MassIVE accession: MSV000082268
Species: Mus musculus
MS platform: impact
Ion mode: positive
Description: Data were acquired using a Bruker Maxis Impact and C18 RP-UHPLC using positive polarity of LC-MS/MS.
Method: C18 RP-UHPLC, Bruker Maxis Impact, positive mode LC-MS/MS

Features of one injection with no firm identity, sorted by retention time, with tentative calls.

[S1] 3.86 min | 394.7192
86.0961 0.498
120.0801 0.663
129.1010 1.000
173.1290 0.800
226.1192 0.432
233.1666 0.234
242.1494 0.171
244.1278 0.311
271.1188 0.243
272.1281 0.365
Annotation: Small ions: 86.0961 C5H12N+. Possible markers: 86.0961 (leucine or isoleucine immonium). No confident formula. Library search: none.

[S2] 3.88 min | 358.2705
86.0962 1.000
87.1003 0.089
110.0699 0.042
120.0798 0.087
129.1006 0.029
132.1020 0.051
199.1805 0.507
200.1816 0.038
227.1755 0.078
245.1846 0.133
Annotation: Likely formula C18H35N3O4 ([M+H]+, ion C18H36N3O4+).
Ranked candidates for C18H35N3O4 [M+H]+: 0.15 Leu-leu-leu, CC(C)CC(N)C(=O)NC(CC(C)C)C(=O)NC(CC(C)C)C(=O)O; 0.04 Ile-Ile-Ile, CCC(C)C(N)C(=O)NC(C(=O)NC(C(=O)O)C(C)CC)C(C)CC; 0.81 not listed

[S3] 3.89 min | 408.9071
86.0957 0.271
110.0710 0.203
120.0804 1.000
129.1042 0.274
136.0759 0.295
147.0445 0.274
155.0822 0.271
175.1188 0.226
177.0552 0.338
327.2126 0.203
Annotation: Small ions: 86.0957 C5H12N+. Possible markers: 86.0957 (leucine or isoleucine immonium). No confident formula. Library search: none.

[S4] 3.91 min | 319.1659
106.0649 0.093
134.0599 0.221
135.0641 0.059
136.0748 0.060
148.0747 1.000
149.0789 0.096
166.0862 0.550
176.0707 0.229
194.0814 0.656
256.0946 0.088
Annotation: Likely formula C17H22N2O4 ([M+H]+, ion C17H23N2O4+).

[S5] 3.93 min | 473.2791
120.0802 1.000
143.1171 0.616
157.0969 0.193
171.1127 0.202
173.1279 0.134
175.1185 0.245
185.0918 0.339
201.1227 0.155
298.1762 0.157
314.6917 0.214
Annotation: Ion formula probably C22H41N4O5S+. This spectrum alone may not be enough to confirm it.

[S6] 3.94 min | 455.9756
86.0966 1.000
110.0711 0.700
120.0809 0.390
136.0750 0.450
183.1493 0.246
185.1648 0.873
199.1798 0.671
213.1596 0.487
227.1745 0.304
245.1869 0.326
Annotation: Small ions: 86.0966 C5H12N+. Possible markers: 86.0966 (leucine or isoleucine immonium). No confident formula. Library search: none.

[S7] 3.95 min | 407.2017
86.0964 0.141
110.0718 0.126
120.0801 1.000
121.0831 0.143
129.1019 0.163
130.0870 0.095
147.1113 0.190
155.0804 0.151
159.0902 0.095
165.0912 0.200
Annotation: Small ions: 86.0964 C5H12N+. Tentative formulas, best first: C17H31N2O9+ 0.11. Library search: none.

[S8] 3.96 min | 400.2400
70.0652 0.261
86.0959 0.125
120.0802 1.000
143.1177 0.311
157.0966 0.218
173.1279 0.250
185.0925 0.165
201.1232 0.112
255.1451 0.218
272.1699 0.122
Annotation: Small ions: 86.0959 C5H12N+, 70.0652 C4H8N+. Possible markers: 70.0652 (proline immonium). No confident formula. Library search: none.

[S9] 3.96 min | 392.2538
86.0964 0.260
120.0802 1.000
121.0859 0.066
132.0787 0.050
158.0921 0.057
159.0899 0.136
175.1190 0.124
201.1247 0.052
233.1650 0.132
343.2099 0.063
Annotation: Peaks explained: 233.1650 C14H21N2O+, 159.0899 C10H11N2+, 86.0964 C5H12N+. Tentatively Phe-Leu-Ile, CCC(C)C(NC(=O)C(CC(C)C)NC(=O)C(N)Cc1ccccc1)C(=O)O or a related isomer (C21H33N3O4, [M+H]+). Likely class: Polypeptides.

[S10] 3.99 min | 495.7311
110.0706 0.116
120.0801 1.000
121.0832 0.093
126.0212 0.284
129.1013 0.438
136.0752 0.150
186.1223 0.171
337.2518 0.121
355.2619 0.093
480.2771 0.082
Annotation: No confident formula. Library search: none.

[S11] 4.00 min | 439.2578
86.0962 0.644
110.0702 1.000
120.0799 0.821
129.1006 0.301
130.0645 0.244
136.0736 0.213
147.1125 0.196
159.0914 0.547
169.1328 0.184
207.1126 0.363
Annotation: Small ions: 86.0962 C5H12N+. Possible markers: 86.0962 (leucine or isoleucine immonium). No confident formula. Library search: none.

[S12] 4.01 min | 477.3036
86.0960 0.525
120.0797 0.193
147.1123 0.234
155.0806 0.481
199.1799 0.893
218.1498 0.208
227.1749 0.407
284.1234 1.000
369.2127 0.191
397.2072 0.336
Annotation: Small ions: 86.0960 C5H12N+. Possible markers: 86.0960 (leucine or isoleucine immonium). No confident formula. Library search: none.

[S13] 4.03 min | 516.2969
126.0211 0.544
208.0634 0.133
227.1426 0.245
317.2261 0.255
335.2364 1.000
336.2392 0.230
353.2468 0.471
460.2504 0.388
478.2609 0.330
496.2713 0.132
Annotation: Fragment formulas: 227.1426 C16H19O+, 208.0634 C7H14NO4S+, 126.0211 C2H8NO3S+. [M+H]+ of C26H45NO7S; probably Taurocholic acid, CC(CCC(=O)NCCS(=O)(=O)O)C1CCC2C3C(O)CC4CC(O)CCC4(C)C3CC(O)C12C or a near isomer. Likely class: Steroids and steroid derivatives.
Ranked candidates for C26H45NO7S [M+H]+: 0.06 Taurocholic acid, CC(CCC(=O)NCCS(=O)(=O)O)C1CCC2C3C(O)CC4CC(O)CCC4(C)C3CC(O)C12C; 0.06 CC(CCC(=O)NCCS(=O)(=O)O)C1CCC2C3(O)CCC4CC(O)CCC4(C)C3CC(O)C12C; 0.06 CC(CCC(=O)O)C1CCC2C3C(O)CC4CC(O)CC(S(=O)(=O)CCN)C4(C)C3CC(O)C12C; 0.82 not listed

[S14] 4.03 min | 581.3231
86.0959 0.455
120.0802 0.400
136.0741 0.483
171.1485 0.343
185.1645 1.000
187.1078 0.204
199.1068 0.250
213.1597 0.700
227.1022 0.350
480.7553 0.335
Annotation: Small ions: 86.0959 C5H12N+. Possible markers: 86.0959 (leucine or isoleucine immonium). No confident formula. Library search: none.

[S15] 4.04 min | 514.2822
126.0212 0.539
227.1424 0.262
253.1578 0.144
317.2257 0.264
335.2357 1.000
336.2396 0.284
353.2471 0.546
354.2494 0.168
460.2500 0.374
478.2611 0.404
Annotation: Neutral losses: 2 H2O to 478.2611, 3 H2O to 460.2500. Tentatively 7-oxo-taurodeoxycholate, CC(CCC(=O)NCCS(=O)(=O)O)C1CCC2C3C(=O)CC4CC(O)CCC4(C)C3CC(O)C12C (C26H43NO7S, [M+H]+). Likely class: Steroids and steroid derivatives.
Ranked candidates for C26H43NO7S [M+H]+: 0.70 7-oxo-taurodeoxycholate, CC(CCC(=O)NCCS(=O)(=O)O)C1CCC2C3C(=O)CC4CC(O)CCC4(C)C3CC(O)C12C; 0.30 not listed

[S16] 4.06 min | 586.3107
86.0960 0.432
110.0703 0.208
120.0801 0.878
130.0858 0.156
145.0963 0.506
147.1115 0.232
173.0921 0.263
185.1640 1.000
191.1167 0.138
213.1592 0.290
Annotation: Small ions: 86.0960 C5H12N+. Possible markers: 86.0960 (leucine or isoleucine immonium). No confident formula. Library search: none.

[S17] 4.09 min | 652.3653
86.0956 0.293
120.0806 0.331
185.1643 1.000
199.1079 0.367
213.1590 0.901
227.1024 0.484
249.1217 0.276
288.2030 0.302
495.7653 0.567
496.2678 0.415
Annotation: Small ions: 86.0956 C5H12N+. Possible markers: 86.0956 (leucine or isoleucine immonium). No confident formula. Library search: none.

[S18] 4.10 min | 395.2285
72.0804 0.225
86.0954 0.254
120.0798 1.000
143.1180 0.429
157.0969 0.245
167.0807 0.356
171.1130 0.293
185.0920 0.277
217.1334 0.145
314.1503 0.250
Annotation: Small ions: 86.0954 C5H12N+, 72.0804 C4H10N+. Possible markers: 86.0954 (leucine or isoleucine immonium). No confident formula. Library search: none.

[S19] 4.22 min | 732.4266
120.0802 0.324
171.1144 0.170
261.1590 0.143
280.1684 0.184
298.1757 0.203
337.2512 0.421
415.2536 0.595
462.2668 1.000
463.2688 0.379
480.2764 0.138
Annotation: Ion formula probably C36H58N7O9+. A better scan would help confirm this.

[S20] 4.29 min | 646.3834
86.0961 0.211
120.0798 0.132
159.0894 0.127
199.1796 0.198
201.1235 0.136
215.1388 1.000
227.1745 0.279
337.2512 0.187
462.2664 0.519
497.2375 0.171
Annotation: Small ions: 86.0961 C5H12N+. Possible markers: 86.0961 (leucine or isoleucine immonium). No confident formula. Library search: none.

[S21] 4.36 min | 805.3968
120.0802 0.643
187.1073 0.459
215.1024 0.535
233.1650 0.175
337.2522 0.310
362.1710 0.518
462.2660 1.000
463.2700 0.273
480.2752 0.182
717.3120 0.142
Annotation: No confident formula. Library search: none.

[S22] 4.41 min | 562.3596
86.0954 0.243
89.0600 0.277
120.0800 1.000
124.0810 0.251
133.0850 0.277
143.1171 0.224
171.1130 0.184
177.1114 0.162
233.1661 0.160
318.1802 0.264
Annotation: Likely formula C29H47N5O6 ([M+H]+, ion C29H48N5O6+). A better scan would help confirm this.

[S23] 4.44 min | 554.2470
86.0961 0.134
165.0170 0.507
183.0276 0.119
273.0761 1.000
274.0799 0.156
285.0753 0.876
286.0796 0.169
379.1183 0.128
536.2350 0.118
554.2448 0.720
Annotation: Neutral losses: H2O to 536.2350. Small ions: 86.0961 C5H12N+. No confident formula. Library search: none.

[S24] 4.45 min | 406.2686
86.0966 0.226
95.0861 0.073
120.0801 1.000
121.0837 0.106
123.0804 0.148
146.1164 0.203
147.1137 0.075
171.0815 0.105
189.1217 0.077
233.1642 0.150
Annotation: Likely formula C22H35N3O4 ([M+H]+, ion C22H36N3O4+). Likely class: Polypeptides. A better scan would help confirm this.

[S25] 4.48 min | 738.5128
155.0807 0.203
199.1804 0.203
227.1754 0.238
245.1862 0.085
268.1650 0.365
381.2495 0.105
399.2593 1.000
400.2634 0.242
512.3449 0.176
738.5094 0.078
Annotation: Likely formula C37H67N7O8 ([M+H]+, ion C37H68N7O8+). Likely class: Carboxylic acids and derivatives.

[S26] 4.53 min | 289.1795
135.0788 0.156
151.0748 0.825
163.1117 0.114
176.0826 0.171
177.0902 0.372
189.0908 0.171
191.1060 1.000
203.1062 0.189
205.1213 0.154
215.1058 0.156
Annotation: Likely formula C18H24O3 ([M+H]+, ion C18H25O3+).

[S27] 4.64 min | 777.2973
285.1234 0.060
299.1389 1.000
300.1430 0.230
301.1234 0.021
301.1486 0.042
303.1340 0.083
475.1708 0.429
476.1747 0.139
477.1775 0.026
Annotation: Likely formula C39H44N4O13 ([M+H]+, ion C39H45N4O13+). Likely class: Tetrapyrroles and derivatives.

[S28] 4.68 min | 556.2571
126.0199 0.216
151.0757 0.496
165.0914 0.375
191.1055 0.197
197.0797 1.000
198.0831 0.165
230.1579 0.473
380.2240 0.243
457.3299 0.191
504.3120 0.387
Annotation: Neutral losses: C6H8O6 to 380.2240. Likely formula C27H41NO9S ([M+H]+, ion C27H42NO9S+). A better scan would help confirm this.
Ranked candidates for C27H41NO9S [M+H]+: 0.14 CSCCNC(=O)C(C)CCCC1(C)CCc2cc(OC3OC(C(=O)O)C(O)C(O)C3O)c(C)c(C)c2O1 (in silico); 0.86 not listed

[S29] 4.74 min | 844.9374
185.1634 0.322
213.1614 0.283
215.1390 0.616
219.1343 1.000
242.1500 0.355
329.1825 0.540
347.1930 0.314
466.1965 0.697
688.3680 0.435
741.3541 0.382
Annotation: No confident formula. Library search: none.

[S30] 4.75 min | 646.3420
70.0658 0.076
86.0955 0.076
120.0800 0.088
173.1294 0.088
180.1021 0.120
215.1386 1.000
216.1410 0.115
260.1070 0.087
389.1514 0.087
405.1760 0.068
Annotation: Small ions: 86.0955 C5H12N+, 70.0658 C4H8N+. No confident formula. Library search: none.

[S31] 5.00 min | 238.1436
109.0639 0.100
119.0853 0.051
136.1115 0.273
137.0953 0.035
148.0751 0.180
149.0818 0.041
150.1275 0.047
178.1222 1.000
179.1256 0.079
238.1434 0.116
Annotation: Neutral losses: C2H4O2 to 178.1222. Likely formula C13H19NO3 ([M+H]+, ion C13H20NO3+).

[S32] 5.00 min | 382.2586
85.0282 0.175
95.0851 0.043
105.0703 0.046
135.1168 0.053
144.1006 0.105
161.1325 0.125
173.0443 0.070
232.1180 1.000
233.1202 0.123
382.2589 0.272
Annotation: Likely formula C21H35NO5 ([M+H]+, ion C21H36NO5+). Likely class: Fatty Acyls.

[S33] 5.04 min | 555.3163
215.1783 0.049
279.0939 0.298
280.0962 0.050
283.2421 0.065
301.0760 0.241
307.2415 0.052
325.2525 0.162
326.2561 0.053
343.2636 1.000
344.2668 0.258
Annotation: [M+H]+ of C29H46O10; probably CC(CC(=O)O)C1CCC2C3C(O)CC4CC(OC5OC(C(=O)O)C(O)C(O)C5O)CCC4(C)C3CCC12C or a near isomer. Likely class: Steroids and steroid derivatives.
Ranked candidates for C29H46O10 [M+H]+: 0.43 CC(CC(=O)O)C1CCC2C3C(O)CC4CC(OC5OC(C(=O)O)C(O)C(O)C5O)CCC4(C)C3CCC12C; 0.06 CC(CC(=O)OC1OC(C(=O)O)C(O)C(O)C1O)C1CCC2C3C(O)CC4CC(O)CCC4(C)C3CCC12C; 0.05 CC(CC(=O)O)C1CCC2C3CCC4CC(OC5OC(C(=O)O)C(O)C(O)C5O)CCC4(C)C3CC(O)C12C (in silico); 0.46 not listed

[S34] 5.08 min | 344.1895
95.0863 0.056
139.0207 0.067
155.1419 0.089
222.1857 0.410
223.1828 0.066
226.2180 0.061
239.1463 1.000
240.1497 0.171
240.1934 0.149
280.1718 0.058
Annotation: Ion formula probably C17H30NO4S+.
